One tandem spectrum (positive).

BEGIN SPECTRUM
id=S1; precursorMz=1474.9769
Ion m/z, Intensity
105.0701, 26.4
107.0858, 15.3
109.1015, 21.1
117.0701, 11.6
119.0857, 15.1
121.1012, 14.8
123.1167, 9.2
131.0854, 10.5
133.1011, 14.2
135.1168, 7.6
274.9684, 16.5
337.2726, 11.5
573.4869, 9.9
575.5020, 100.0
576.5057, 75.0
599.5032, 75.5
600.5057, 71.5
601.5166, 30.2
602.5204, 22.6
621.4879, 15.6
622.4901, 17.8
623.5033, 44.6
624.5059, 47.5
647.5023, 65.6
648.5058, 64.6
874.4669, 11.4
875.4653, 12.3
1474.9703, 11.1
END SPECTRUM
The ion is C81H144NaO17P2+. What was isolated is the M+1 isotope of that ion. Eluted at 15.1 min. Collision energy 40.

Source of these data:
Source: Mus musculus
Instrument: Thermo Q Exactive Plus Orbitrap
Study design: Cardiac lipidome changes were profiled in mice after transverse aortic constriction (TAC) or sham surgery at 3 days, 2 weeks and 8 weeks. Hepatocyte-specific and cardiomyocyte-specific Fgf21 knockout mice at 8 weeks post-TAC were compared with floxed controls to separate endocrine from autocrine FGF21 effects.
Treatment: sham surgery (control)
Method: positive ion mode, reversed phase C18
Material: heart
Genotype: Fgf21 floxed control (wild type)
Time: 2 weeks post-surgery
Dataset: Lipidomic signatures of hepato-cardiac FGF21 signaling in pressure overload- induced cardiac hypertrophy
